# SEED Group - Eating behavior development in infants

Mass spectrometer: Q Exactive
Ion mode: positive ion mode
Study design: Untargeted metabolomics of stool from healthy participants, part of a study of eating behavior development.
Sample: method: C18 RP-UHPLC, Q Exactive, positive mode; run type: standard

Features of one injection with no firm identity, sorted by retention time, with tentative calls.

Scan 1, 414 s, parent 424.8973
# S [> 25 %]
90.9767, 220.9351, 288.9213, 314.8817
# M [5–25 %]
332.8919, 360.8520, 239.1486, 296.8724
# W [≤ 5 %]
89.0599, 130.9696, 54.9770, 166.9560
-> Likely inorganic or metal-containing ion. A better scan would help confirm this.

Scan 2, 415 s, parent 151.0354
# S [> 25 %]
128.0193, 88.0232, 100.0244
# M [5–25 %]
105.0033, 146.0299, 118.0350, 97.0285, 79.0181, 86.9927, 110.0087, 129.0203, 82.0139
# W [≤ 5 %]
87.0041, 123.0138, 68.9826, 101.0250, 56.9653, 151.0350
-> Probably not a sample metabolite as such: magnesium adduct ion, MgC5H7N2O2+. A better scan would help confirm this.

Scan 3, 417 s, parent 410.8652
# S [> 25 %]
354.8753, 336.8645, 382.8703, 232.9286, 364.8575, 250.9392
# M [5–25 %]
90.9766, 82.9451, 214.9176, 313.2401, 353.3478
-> Likely inorganic or metal-containing ion.

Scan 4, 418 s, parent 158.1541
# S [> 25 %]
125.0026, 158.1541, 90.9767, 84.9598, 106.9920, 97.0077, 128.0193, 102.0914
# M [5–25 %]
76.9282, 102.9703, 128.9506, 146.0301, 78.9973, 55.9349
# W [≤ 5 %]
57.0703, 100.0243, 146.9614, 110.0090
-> Best ion formula, uncertain: C9H20NO+. The call may need more than this one scan. Some main peaks are unassigned, so the spectrum may be mixed.

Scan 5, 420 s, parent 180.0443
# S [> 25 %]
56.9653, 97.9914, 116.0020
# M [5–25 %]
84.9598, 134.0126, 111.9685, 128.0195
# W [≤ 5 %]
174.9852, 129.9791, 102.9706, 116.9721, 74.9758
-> Probably not a sample metabolite as such: calcium adduct ion, CaC6H10N3O+.

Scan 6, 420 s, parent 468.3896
# S [> 25 %]
89.0598, 133.0862
# M [5–25 %]
57.0704 [C4H9+], 71.0859 [C5H11+], 85.1014 [C6H13+], 177.1123, 451.3635 [C24H51O7+ (loss of NH3)], 283.1754 [C12H27O7+]
# W [≤ 5 %]
250.9393, 232.9279, 362.8853, 87.0446, 218.9948, 403.0834, 351.9796, 54.0751
-> Tentatively Hexaethylene glycol monododecyl ether, CCCCCCCCCCCCOCCOCCOCCOCCOCCOCCO or a related isomer (C24H50O7, [M+NH4]+).
Chance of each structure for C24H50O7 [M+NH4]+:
  Hexaethylene glycol monododecyl ether, CCCCCCCCCCCCOCCOCCOCCOCCOCCOCCO: 0.55
  other: 0.45

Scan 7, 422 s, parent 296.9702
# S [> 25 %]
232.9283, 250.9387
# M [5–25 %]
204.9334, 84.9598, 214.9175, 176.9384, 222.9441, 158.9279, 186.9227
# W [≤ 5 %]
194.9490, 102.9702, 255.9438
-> Likely inorganic or metal-containing ion.

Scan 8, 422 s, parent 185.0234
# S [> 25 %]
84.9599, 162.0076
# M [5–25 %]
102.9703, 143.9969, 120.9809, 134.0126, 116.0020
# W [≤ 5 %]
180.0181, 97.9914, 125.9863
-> Probably not a sample metabolite as such: calcium adduct ion, CaC5H9N2O3+.
